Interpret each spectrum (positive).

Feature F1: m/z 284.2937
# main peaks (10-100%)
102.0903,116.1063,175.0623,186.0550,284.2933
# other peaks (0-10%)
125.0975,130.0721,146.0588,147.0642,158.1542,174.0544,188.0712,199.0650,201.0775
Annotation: Best ion formula, uncertain: C18H38NO+. Elutes at 550 s.

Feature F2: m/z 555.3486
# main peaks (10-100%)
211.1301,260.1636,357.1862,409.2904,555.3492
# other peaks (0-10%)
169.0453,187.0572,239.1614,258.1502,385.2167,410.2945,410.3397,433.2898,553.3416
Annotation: [M+Na]+ of C28H52O9; a weak lead is CCCCCCCCCC(CC(=O)O)OC(=O)CC(CCCCCCC)OC1OC(C)C(O)C(O)C1O or something close to it. Elutes at 486 s.
Annotated peaks: 169.0453 C6H10NaO4+; 187.0572 C6H12NaO5+; 211.1301 C10H20NaO3+; 357.1862 C16H30NaO7+; 385.2167 C18H34NaO7+; 409.2904 C22H42NaO5+; 555.3492 precursor
Candidates for C28H52O9 [M+Na]+, with the chance of each: CCCCCCCCCC(CC(=O)O)OC(=O)CC(CCCCCCC)OC1OC(C)C(O)C(O)C1O (0.40); CCCCCCCCCC(CC(=O)OC(CCCCCCC)CC(=O)O)OC1OC(C)C(O)C(O)C1O (0.15); not listed (0.45)

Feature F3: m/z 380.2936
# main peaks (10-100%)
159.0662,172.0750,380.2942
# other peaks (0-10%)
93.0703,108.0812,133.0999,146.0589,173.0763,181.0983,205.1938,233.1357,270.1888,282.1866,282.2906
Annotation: Best ion formula, uncertain: C26H38NO+. Elutes at 518 s.

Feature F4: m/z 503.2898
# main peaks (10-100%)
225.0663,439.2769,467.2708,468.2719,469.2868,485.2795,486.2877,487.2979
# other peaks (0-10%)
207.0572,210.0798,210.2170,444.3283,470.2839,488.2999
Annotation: Losses from the precursor: H2O to 485.2795, 2 H2O to 467.2708. No formula scored well. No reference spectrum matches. Elutes at 530 s.

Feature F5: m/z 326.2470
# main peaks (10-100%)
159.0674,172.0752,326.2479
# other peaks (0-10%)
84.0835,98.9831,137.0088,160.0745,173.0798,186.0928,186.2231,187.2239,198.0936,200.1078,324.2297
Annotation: The ion is C22H32NO+. A better scan would help confirm this. Elutes at 455 s.
Annotated peaks: 159.0674 C10H9NO+•; 160.0745 C10H10NO+; 172.0752 C11H10NO+; 326.2479 precursor
Candidates for C22H31NO [M+H]+, with the chance of each: 3-[(E)-dodec-1-enyl]-2-methyl-1H-quinolin-4-one, CCCCCCCCCCC=Cc1c(C)[nH]c2ccccc2c1=O (0.15); 2-[(Z)-dodec-7-enyl]-1-methylquinolin-4-one, CCCCC=CCCCCCCc1cc(=O)c2ccccc2n1C (0.09); 2-[(E)-tridec-4-enyl]-1H-quinolin-4-one, CCCCCCCCC=CCCCc1cc(=O)c2ccccc2[nH]1 (0.08); 2-[(Z)-dodec-5-enyl]-1-methylquinolin-4-one, CCCCCCC=CCCCCc1cc(=O)c2ccccc2n1C (0.04); not listed (0.64)

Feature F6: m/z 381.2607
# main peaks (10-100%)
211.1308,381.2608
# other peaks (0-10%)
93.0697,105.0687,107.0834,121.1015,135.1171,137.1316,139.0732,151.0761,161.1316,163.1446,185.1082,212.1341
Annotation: Best ion formula, uncertain: C20H38NaO5+. A better scan would help confirm this. Elutes at 470 s.
Annotated peaks: 93.0697 C7H9+; 105.0687 C8H9+; 121.1015 C9H13+; 135.1171 C10H15+; 137.1316 C10H17+; 139.0732 C6H12NaO2+; 161.1316 C12H17+; 381.2608 precursor

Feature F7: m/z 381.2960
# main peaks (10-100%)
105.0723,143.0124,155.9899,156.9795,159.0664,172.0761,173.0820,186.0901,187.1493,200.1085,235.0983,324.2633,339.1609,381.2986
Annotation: The ion is C21H42NaO4+. This ion alone may not settle the call. Elutes at 549 s.

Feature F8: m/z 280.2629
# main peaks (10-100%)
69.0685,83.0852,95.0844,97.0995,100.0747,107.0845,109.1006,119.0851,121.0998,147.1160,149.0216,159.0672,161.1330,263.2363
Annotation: Likely the lipid FA 18:2 amide (C18H33NO, [M+H]+). Elutes at 473 s.
Annotated peaks: 69.0685 C5H9+; 83.0852 C6H11+; 95.0844 C7H11+; 100.0747 C5H10NO+; 107.0845 C8H11+; 109.1006 C8H13+; 119.0851 C9H11+; 121.0998 C9H13+; 147.1160 C11H15+; 263.2363 C18H31O+ (loss of NH3)

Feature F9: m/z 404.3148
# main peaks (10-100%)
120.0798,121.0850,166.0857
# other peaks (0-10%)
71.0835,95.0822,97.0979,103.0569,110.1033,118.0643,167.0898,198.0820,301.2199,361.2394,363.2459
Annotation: [M+H]+ of C25H41NO3; probably Phe-C16:0, CCCCCCCCCCCCCCCC(=O)NC(Cc1ccccc1)C(=O)O or a near isomer. Elutes at 536 s.
Annotated peaks: 120.0798 C8H10N+; 166.0857 C9H12NO2+
Candidates for C25H41NO3 [M+H]+, with the chance of each: Phe-C16:0, CCCCCCCCCCCCCCCC(=O)NC(Cc1ccccc1)C(=O)O (0.81); not listed (0.19)

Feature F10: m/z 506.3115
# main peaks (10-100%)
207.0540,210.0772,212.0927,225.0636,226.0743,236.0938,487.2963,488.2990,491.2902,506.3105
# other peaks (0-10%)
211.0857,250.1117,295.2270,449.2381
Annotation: Candidate ion formulas, none certain: C25H48NO7S+ (89% of fragment height). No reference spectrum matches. Elutes at 494 s.

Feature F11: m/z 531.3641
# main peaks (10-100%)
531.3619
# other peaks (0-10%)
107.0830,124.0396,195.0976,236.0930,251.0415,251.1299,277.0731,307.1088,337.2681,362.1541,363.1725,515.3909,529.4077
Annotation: Best ion formula, uncertain: C30H52NaO6+. A better scan would help confirm this. Elutes at 565 s.

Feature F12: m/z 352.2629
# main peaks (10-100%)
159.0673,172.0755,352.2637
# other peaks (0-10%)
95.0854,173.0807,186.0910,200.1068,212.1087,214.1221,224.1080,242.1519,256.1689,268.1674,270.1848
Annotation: [M+H]+ of C24H33NO; a weak lead is 2-pentadeca-6,9-dienyl-1H-quinolin-4-one, CCCCCC=CCC=CCCCCCc1cc(=O)c2ccccc2[nH]1 or something close to it. Likely class: Quinolines and derivatives. Elutes at 467 s.
Annotated peaks: 95.0854 C7H11+; 159.0673 C10H9NO+•; 172.0755 C11H10NO+; 186.0910 C12H12NO+; 200.1068 C13H14NO+; 214.1221 C14H16NO+; 242.1519 C16H20NO+; 256.1689 C17H22NO+ (loss of C7H12); 268.1674 C18H22NO+ (loss of C6H12); 270.1848 C18H24NO+ (loss of C6H10); 352.2637 precursor
Candidates for C24H33NO [M+H]+, with the chance of each: 2-pentadeca-6,9-dienyl-1H-quinolin-4-one, CCCCCC=CCC=CCCCCCc1cc(=O)c2ccccc2[nH]1 (0.55); not listed (0.45)

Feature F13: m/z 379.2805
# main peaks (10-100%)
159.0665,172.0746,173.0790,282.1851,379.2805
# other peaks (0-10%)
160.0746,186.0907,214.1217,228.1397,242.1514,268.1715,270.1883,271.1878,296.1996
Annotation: The ion is C21H40NaO4+. This ion alone may not settle the call. Elutes at 513 s.

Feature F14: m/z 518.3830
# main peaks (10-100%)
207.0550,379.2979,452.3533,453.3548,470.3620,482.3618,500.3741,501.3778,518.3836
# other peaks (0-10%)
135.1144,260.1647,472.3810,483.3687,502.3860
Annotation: Losses from the precursor: H2O to 500.3741, 2 H2O to 482.3618. No formula scored well. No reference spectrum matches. Elutes at 507 s.

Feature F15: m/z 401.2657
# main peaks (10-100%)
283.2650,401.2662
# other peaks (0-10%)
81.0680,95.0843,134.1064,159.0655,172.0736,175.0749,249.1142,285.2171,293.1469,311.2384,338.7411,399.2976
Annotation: Best ion formula, uncertain: C23H38NaO4+. A better scan would help confirm this. Elutes at 475 s.

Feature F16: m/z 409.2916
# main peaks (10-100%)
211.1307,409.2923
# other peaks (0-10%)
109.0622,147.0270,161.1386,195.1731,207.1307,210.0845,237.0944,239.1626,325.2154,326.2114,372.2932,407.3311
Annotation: Best ion formula, uncertain: C22H42NaO5+. A better scan would help confirm this. Elutes at 516 s.
Annotated peaks: 109.0622 C5H10NaO+; 147.0270 C5H7O5+; 195.1731 C13H23O+; 239.1626 C14H23O3+; 409.2923 precursor

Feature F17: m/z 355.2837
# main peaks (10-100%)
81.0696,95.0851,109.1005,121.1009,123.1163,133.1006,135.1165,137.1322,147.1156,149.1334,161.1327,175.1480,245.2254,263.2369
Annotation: Ion C21H39O4+, likely [M+H]+ of C21H38O4; structure open. Elutes at 477 s.
Annotated peaks: 81.0696 C6H9+; 95.0851 C7H11+; 109.1005 C8H13+; 121.1009 C9H13+; 123.1163 C9H15+; 133.1006 C10H13+; 135.1165 C10H15+; 137.1322 C10H17+; 147.1156 C11H15+; 161.1327 C12H17+; 175.1480 C13H19+; 245.2254 C18H29+; 263.2369 C18H31O+ (loss of C3H8O3)

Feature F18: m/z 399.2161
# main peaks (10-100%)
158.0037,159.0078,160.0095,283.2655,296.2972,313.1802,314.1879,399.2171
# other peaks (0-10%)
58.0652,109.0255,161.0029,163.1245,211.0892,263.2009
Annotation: Ion C19H36NaO5S+, likely [M+Na]+ of C19H36O5S; structure open. Likely class: Carboxylic acids and derivatives. This ion alone may not settle the call. Elutes at 460 s.
Annotated peaks: 109.0255 C4H6NaO2+; 158.0037 C6H6O3S+•; 399.2171 precursor

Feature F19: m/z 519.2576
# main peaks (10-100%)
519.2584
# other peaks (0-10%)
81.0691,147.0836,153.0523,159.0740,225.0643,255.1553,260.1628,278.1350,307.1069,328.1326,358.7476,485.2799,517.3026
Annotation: Small ions: 81.0691 C6H9+. No formula scored well. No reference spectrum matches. Elutes at 568 s.

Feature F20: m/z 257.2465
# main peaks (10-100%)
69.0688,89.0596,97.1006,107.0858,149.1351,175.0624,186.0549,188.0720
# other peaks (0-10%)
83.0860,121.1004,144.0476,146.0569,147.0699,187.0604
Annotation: Best ion formula, uncertain: C16H33O2+. A better scan would help confirm this. Much of the strong signal is not assigned to this ion. Elutes at 539 s.

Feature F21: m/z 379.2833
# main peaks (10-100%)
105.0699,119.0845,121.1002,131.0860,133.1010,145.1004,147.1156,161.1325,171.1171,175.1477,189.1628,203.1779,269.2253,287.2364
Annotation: Ion C23H39O4+, likely [M+H]+ of C23H38O4; structure open. Elutes at 475 s.
Annotated peaks: 105.0699 C8H9+; 119.0845 C9H11+; 121.1002 C9H13+; 131.0860 C10H11+; 133.1010 C10H13+; 145.1004 C11H13+; 147.1156 C11H15+; 161.1325 C12H17+; 171.1171 C13H15+; 175.1477 C13H19+; 189.1628 C14H21+; 203.1779 C15H23+; 269.2253 C20H29+; 287.2364 C20H31O+ (loss of C3H8O3)

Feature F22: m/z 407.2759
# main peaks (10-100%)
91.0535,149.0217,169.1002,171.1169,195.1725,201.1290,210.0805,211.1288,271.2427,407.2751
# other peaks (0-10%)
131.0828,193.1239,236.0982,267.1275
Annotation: Best ion formula, uncertain: C24H39O5+. A better scan would help confirm this. Elutes at 496 s.

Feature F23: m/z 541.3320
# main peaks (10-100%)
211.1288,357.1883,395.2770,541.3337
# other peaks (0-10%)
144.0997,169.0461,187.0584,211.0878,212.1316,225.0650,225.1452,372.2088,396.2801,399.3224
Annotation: Best ion formula, uncertain: C27H50NaO9+. Elutes at 461 s.
Annotated peaks: 169.0461 C6H10NaO4+; 187.0584 C8H11O5+; 211.1288 C10H20NaO3+; 225.1452 C11H22NaO3+; 399.3224 C25H44NaO2+; 541.3337 precursor
Candidates for C27H50O9 [M+Na]+, with the chance of each: CCCCCCCC(COC1OC(C)C(O)C(O)C1O)CC(=O)OC(CCCCCCC)CC(=O)O (0.15); CCCCCCCC(CC(=O)OC(CCCCCCC)CC(=O)O)OCC1OC(C)C(O)C(O)C1O (0.05); not listed (0.80)

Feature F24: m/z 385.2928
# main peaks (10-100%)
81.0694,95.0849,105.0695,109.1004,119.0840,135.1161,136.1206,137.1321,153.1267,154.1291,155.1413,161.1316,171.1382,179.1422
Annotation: Best ion formula, uncertain: C22H41O5+. Elutes at 463 s.
Annotated peaks: 81.0694 C6H9+; 95.0849 C7H11+; 105.0695 C8H9+; 109.1004 C8H13+; 119.0840 C9H11+; 135.1161 C10H15+; 137.1321 C10H17+; 153.1267 C10H17O+; 155.1413 C10H19O+; 161.1316 C12H17+; 171.1382 C10H19O2+; 179.1422 C12H19O+

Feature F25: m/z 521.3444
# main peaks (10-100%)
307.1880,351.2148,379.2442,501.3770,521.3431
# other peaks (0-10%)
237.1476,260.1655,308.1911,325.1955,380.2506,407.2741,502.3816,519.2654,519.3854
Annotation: No formula scored well. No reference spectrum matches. Elutes at 542 s.

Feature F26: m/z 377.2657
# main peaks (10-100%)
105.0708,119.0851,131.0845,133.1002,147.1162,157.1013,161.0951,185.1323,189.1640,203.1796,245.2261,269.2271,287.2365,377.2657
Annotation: Likely the lipid MG 18:2 (C21H38O4, [M+Na]+). This ion alone may not settle the call. Elutes at 477 s.
Annotated peaks: 119.0851 C9H11+; 131.0845 C10H11+; 133.1002 C10H13+; 147.1162 C11H15+; 157.1013 C12H13+; 161.0951 C11H13O+; 185.1323 C14H17+; 189.1640 C14H21+; 203.1796 C15H23+; 245.2261 C18H29+; 269.2271 C20H29+; 287.2365 C20H31O+ (loss of CH7NaO3); 377.2657 precursor

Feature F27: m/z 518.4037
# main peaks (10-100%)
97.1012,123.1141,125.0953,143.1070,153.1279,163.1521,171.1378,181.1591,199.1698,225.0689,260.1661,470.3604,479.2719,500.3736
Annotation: Best ion formula, uncertain: C28H56NO7+. Elutes at 561 s.

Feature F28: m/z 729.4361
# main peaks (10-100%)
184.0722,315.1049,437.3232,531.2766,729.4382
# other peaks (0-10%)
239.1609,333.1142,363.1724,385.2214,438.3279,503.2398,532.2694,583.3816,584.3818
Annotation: Losses from the precursor: C6H10O4 to 583.3816. No formula scored well. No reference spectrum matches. Elutes at 496 s.

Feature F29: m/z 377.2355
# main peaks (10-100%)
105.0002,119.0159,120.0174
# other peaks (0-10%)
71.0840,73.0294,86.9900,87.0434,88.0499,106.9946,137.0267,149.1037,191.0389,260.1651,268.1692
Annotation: Ion C19H37O5S+, likely [M+H]+ of C19H36O5S; structure open. Likely class: Carboxylic acids and derivatives. Elutes at 459 s.
Annotated peaks: 86.9900 C3H3OS+; 87.0434 C4H7O2+; 105.0002 C3H5O2S+; 119.0159 C4H7O2S+; 137.0267 C4H9O3S+

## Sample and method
Organism or sample type: Pseudomonas aeruginosa
MS platform: impact
Strain: PAO1
Medium: ASMDM artificial sputum medium
Setting: static 24-well plate, 37 C
Porcine gastric mucin % w/v: 1
Time: 72 h
Title: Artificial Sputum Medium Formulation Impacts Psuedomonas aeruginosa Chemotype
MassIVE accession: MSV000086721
